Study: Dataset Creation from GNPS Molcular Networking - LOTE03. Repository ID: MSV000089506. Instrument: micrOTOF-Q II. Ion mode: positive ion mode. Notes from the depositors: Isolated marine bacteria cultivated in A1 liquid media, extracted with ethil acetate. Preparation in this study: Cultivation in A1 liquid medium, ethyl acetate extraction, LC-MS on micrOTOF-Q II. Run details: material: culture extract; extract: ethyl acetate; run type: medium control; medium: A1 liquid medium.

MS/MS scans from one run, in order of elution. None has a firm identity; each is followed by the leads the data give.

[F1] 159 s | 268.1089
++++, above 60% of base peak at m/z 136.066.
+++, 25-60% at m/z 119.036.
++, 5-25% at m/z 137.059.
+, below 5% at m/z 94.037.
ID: C10H14N5O4+; most likely C10H13N5O4 as [M+H]+. No structure assigned. Some main peaks are unassigned, so the spectrum may be mixed.

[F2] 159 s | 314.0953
++++, above 60% of base peak at m/z 97.026 [C3H3N3O+•]	136.064.
++, 5-25% at m/z 119.036 [C5H3N4+]	137.063 [C5H13O2S+]	296.083 [C11H14N5O3S+ (loss of H2O)]	314.095 [C11H16N5O4S+ precursor].
+, below 5% at m/z 98.032.
ID: C11H16N5O4S+; most likely C11H15N5O4S as [M+H]+. No structure assigned.
Ranked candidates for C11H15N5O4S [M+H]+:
- 5'-Deoxy-5'-(methylsulfinyl)adenosine, C[S+]([O-])CC1OC(n2cnc3c(N)ncnc32)C(O)C1O (0.30)
- something else (0.70)

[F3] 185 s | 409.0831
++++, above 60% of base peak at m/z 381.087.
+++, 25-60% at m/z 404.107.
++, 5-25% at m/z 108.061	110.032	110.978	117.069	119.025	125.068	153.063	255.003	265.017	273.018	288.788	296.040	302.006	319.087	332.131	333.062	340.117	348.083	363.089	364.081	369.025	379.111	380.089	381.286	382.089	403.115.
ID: Precursor loses CO to 381.087. Small ions: 117.069 C9H9+. Formula: undetermined. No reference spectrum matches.

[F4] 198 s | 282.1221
++++, above 60% of base peak at m/z 119.034 [C4H7O4+]	136.062 [C5H6N5+].
+++, 25-60% at m/z 150.084.
++, 5-25% at m/z 94.031	107.056	108.065 [C3H10NO3+]	123.079 [C6H9N3+•]	151.072 [C4H11N2O4+]	173.075.
+, below 5% at m/z 122.058	137.075	153.009	280.161.
ID: C11H16N5O4+; most likely C11H15N5O4 as [M+H]+. No structure assigned.
Ranked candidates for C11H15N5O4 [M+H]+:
- 3'-O-Methyladenosine, COC1C(CO)OC(n2cnc3c(N)ncnc32)C1O (0.07)
- CC1(CO)OC(n2cnc3c(N)ncnc32)C(O)C1O (0.05)
- CC1(O)C(CO)OC(n2cnc3c(N)ncnc32)C1O (0.04)
- something else (0.84)

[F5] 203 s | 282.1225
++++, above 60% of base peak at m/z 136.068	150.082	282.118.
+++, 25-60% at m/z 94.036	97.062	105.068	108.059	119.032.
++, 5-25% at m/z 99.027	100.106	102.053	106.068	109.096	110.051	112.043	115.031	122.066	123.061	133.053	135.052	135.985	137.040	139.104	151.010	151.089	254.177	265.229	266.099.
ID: Best ion formula, uncertain: C11H16N5O4+. Some main peaks are unassigned, so the spectrum may be mixed.

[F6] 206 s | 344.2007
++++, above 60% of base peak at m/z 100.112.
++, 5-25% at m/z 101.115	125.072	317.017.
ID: Small ions: 125.072 C6H9N2O+, 100.112 C6H14N+. Ranked ion formulas (unconfirmed): C19H26N3O3+ (score 0.23, explains 33%); C16H30N3O3S+ (score 0.14, explains 36%). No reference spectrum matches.

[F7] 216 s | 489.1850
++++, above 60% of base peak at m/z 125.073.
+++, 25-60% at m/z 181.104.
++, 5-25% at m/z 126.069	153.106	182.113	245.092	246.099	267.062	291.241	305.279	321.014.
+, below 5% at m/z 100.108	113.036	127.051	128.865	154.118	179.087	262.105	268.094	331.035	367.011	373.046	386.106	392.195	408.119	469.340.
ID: Best ion formula, uncertain: C20H33N4O6S2+. A better scan would help confirm this. Some main peaks are unassigned, so the spectrum may be mixed.

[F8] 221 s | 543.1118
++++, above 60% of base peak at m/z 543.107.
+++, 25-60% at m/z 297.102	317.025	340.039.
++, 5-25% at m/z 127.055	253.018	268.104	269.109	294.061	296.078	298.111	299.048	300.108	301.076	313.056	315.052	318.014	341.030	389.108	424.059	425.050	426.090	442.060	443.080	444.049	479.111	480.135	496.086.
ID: Small ions: 127.055 C10H7+. Formula: undetermined. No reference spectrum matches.
